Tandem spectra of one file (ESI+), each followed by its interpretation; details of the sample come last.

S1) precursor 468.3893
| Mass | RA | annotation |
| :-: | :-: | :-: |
| 87.0447 | 23 |  |
| 89.0603 | 1000 |  |
| 90.0637 | 23 |  |
| 104.1074 | 84 |  |
| 133.0861 | 479 |  |
| 177.1122 | 129 |  |
| 184.0733 | 29 |  |
| 195.1227 | 22 |  |
| 239.1479 | 28 |  |
| 283.1751 | 882 | C12H27O7+ (loss of C12H27N) |
| 284.1784 | 64 |  |
| 451.3629 | 36 |  |
| 468.3887 | 36 | precursor |
Result: Likely formula C24H50O7 ([M+NH4]+, ion C24H54NO7+). RT = 90 s.
Ranked candidates for C24H50O7 [M+NH4]+: Hexaethylene glycol monododecyl ether, CCCCCCCCCCCCOCCOCCOCCOCCOCCOCCO: 0.38; CCCCCCCCCCC(C)OCCOCCOCCOCCOCCOCCO (in silico): 0.05; not listed: 0.57

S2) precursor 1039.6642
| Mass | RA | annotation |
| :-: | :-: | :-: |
| 86.0970 | 268 | C5H12N+ |
| 104.1074 | 1000 | C5H14NO+ |
| 146.9817 | 260 |  |
| 184.0734 | 234 |  |
| 313.2740 | 53 | C19H37O3+ |
| 339.2881 | 61 |  |
| 459.2482 | 333 |  |
| 460.2505 | 40 |  |
| 485.2636 | 236 |  |
| 496.3395 | 102 |  |
| 497.3432 | 38 |  |
| 518.3216 | 306 |  |
| 519.3226 | 20 |  |
| 544.3380 | 272 |  |
| 545.3417 | 34 |  |
| 1039.6702 | 406 | precursor |
Result: Probably LPC 18:2, C26H50NO7P, as [2M+H]+. Another ion of the same compound would help confirm this. RT = 94 s

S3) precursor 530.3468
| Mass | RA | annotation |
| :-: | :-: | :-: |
| 57.0707 | 44 | C4H9+ |
| 69.0706 | 47 | C5H9+ |
| 81.0705 | 44 | C6H9+ |
| 85.0654 | 122 | C5H9O+ |
| 91.0548 | 105 | C7H7+ |
| 111.0808 | 78 | C7H11O+ |
| 127.0755 | 70 | C7H11O2+ |
| 133.1013 | 1000 | C10H13+ |
| 134.1047 | 70 |  |
| 147.0804 | 40 |  |
| 149.0961 | 254 | C10H13O+ |
| 153.0910 | 85 | C9H13O2+ |
| 171.1015 | 169 | C9H15O3+ |
| 189.1122 | 215 | C9H17O4+ |
| 337.2007 | 90 | C19H29O5+ (loss of C12H19NO) |
| 485.2900 | 172 | C29H41O6+ (loss of C2H7N) |
| 486.2930 | 43 |  |
| 530.3477 | 49 | precursor |
Result: Likely formula C31H44O6 ([M+NH4]+, ion C31H48NO6+). RT = 88 s

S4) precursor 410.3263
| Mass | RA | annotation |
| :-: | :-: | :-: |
| 57.0708 | 109 | C4H9+ |
| 59.0612 | 775 |  |
| 71.0499 | 166 | C4H7O+ |
| 71.0862 | 102 | C5H11+ |
| 74.0971 | 1000 | C4H12N+ |
| 81.0704 | 122 | C6H9+ |
| 89.0603 | 493 |  |
| 93.0703 | 93 | C7H9+ |
| 95.0858 | 99 | C7H11+ |
| 97.0653 | 136 | C6H9O+ |
| 99.0445 | 220 | C5H7O2+ |
| 105.0704 | 146 | C8H9+ |
| 131.0704 | 171 | C6H11O3+ |
| 133.0862 | 252 |  |
| 155.0106 | 168 |  |
| 167.1430 | 219 | C11H19O+ |
| 239.1488 | 306 |  |
| 393.3218 | 108 |  |
Result: Tentative composition C24H44NO4+. Another ion of the same compound would help confirm this. RT = 84 s

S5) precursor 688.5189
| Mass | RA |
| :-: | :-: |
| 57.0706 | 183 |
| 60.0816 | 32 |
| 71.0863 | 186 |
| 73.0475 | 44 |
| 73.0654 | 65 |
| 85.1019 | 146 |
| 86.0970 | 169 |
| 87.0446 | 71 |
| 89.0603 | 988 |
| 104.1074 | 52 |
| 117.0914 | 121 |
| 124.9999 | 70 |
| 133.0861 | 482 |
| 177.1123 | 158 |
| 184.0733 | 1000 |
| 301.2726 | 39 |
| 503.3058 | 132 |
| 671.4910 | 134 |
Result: Low-mass fragments fit 104.1074 C5H14NO+, 89.0603 C4H9O2+, 87.0446 C4H7O2+, 86.0970 C5H12N+, 85.1019 C6H13+, 73.0654 C4H9O+, 71.0863 C5H11+, 57.0706 C4H9+. RT = 91 s

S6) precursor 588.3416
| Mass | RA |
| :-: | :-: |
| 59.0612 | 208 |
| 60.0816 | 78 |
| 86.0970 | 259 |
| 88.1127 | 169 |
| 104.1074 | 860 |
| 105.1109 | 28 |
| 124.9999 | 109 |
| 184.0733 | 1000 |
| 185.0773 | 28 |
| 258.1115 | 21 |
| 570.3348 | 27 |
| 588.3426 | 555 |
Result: Low-mass fragments fit 104.1074 C5H14NO+, 88.1127 C5H14N+, 86.0970 C5H12N+, 60.0816 C3H10N+, 59.0612 C2H7N2+. RT = 83 s

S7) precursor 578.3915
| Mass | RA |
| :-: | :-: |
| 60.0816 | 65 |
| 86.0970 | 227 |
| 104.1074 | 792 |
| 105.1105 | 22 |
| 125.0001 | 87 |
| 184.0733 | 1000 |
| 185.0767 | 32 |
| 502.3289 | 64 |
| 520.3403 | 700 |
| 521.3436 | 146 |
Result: Low-mass fragments fit 104.1074 C5H14NO+, 86.0970 C5H12N+, 60.0816 C3H10N+. RT = 82 s

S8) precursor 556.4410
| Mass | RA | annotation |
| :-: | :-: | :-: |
| 59.0612 | 121 |  |
| 86.0971 | 27 |  |
| 87.0446 | 43 | C4H7O2+ |
| 89.0603 | 1000 | C4H9O2+ |
| 90.0636 | 31 |  |
| 133.0861 | 500 | C6H13O3+ |
| 177.1122 | 155 | C8H17O4+ |
| 184.0733 | 178 |  |
| 185.0772 | 45 |  |
| 221.1383 | 27 |  |
| 283.1748 | 29 |  |
| 327.2025 | 28 |  |
| 371.2274 | 715 | C16H35O9+ (loss of C12H27N) |
| 372.2306 | 81 |  |
| 497.3434 | 39 |  |
| 539.4149 | 24 |  |
| 556.4421 | 179 | precursor |
Result: Likely Octaethylene glycol monododecyl ether, CCCCCCCCCCCCOCCOCCOCCOCCOCCOCCOCCOCCO or a close isomer (C28H58O9, [M+NH4]+). Class: Organooxygen compounds. RT = 87 s.
Ranked candidates for C28H58O9 [M+NH4]+: Octaethylene glycol monododecyl ether, CCCCCCCCCCCCOCCOCCOCCOCCOCCOCCOCCOCCO: 0.71; not listed: 0.29

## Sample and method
Source: Homo sapiens
Preparation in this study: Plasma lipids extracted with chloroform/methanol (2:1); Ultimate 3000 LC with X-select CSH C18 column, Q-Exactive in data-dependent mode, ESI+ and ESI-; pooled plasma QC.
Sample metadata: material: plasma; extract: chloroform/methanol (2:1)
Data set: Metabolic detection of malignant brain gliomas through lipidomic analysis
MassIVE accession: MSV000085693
